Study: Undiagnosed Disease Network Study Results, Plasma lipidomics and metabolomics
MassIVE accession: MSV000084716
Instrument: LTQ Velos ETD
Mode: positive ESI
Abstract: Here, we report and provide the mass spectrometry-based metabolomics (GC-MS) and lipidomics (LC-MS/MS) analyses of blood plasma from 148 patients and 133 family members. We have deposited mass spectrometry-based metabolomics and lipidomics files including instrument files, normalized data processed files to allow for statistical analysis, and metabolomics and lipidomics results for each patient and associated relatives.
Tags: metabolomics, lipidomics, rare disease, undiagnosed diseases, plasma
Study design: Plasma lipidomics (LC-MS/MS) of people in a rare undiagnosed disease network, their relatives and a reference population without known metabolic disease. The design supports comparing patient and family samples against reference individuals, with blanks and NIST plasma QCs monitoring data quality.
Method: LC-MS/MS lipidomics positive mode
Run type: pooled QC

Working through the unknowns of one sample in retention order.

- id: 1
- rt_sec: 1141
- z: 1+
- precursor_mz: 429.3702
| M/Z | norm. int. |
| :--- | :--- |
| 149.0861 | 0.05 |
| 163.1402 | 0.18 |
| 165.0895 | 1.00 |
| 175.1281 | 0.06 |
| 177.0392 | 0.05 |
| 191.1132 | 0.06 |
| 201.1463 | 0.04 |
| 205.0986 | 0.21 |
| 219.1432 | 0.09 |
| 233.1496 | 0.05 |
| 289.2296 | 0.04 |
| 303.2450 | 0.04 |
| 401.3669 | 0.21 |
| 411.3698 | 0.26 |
Ion formula C29H49O2+; adduct and structure open. This scan alone may not settle the call.

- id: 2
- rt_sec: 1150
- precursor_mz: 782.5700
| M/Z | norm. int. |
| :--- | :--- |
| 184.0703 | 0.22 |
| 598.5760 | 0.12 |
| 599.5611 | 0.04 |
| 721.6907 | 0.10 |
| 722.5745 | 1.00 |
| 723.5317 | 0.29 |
Tentative composition C44H81NO8P+.

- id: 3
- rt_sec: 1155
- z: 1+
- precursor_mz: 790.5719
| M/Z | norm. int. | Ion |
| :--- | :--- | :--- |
| 184.0608 | 1.00 | C8H10NO4+ |
| 478.3796 | 0.03 |  |
| 502.3350 | 0.05 |  |
| 504.4353 | 0.03 |  |
| 550.3622 | 0.12 |  |
| 649.6118 | 0.39 |  |
| 650.6564 | 0.03 |  |
| 662.6761 | 0.07 |  |
Likely the lipid PC O-38:7 (C46H80NO7P, [M+H]+). This scan alone may not settle the call. (p = 0.76)

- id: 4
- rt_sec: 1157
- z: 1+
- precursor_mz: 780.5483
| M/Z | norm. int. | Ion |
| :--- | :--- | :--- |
| 146.9817 | 0.99 | C2H5NaO4P+ |
| 184.0731 | 0.18 |  |
| 465.2372 | 0.07 | C23H39NaO6P+ |
| 575.5026 | 0.50 | C37H67O4+ |
| 597.4843 | 1.00 |  |
| 721.4770 | 0.23 | C39H71NaO8P+ (loss of C3H9N) |
| 780.5499 | 0.07 | C42H80NNaO8P+ (precursor) |
Likely formula C42H80NO8P ([M+Na]+, ion C42H80NNaO8P+). (p = 0.83)

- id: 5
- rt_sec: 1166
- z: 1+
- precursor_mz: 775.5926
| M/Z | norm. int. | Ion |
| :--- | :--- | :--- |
| 146.9817 | 1.00 |  |
| 184.0732 | 0.04 | C5H15NO4P+ |
| 474.2965 | 0.06 | C24H45NO6P+ |
| 570.5467 | 0.54 | C38H70N2O+• |
| 592.5287 | 0.89 | C37H70NO4+ (loss of C5H14NO4P) |
| 716.5210 | 0.31 | C39H75NO8P+ (loss of C3H9N) |
| 775.5946 | 0.13 | C42H84N2O8P+ (precursor) |
Tentative composition C42H84N2O8P+. This scan alone may not settle the call. (p = 0.78)

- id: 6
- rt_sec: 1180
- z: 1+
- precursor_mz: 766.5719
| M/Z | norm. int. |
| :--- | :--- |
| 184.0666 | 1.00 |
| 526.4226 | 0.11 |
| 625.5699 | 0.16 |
Tentative composition C44H81NO7P+. Much of the strong signal is not assigned to this ion.

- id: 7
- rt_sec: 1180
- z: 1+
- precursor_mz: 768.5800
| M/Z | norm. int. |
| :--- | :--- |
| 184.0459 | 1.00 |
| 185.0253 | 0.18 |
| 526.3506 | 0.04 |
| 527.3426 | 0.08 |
Tentative composition C44H81NO7P+. What was isolated is the M+2 isotope of that ion.

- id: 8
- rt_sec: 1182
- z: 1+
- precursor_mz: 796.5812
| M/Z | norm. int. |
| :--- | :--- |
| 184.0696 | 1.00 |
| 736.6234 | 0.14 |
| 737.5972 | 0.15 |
Tentative composition C45H83NO8P+. This scan alone may not settle the call.

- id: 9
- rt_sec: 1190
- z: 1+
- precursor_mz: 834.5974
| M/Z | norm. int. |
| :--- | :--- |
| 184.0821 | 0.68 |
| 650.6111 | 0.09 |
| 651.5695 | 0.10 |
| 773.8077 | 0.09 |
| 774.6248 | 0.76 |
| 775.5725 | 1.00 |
Tentative composition C48H85NO8P+. This scan alone may not settle the call.

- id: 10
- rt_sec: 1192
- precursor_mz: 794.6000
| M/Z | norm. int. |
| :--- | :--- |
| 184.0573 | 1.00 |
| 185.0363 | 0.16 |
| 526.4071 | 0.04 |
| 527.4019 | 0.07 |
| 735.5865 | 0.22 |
Tentative composition C46H85NO7P+. This scan alone may not settle the call.

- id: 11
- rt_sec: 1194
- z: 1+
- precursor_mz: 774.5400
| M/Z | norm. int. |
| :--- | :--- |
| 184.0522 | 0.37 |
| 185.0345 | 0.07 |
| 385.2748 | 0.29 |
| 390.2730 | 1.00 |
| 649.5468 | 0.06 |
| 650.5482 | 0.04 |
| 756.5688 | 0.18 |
Tentative composition C45H77NO7P+.

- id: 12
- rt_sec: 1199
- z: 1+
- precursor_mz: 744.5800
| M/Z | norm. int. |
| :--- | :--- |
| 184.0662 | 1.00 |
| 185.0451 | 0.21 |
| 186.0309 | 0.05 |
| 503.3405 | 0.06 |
Tentative composition C42H81NO7P+. What was isolated is the M+2 isotope of that ion.

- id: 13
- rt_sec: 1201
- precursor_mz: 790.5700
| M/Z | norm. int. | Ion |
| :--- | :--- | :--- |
| 146.9818 | 0.14 | C2H5NaO4P+ |
| 585.5235 | 0.15 | C39H69O3+ |
| 607.5060 | 0.36 |  |
| 608.5096 | 0.03 |  |
| 731.4980 | 1.00 | C41H73NaO7P+ (loss of C3H9N) |
| 732.5021 | 0.10 |  |
| 790.5721 | 0.19 | C44H82NNaO7P+ (precursor) |
Likely formula C44H82NO7P ([M+Na]+, ion C44H82NNaO7P+). Class: Glycerophospholipids. (p = 0.77)

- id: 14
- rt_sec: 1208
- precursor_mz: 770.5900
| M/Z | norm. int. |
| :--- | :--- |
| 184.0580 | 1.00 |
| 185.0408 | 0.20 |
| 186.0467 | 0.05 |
Tentative composition C47H80NO7+. This scan alone may not settle the call. (p = 0.79)

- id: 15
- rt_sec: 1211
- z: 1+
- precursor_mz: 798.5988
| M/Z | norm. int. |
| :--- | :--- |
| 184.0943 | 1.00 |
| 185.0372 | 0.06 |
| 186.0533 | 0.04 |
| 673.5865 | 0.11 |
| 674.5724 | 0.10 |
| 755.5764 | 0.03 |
Tentative composition C45H85NO8P+. This scan alone may not settle the call.
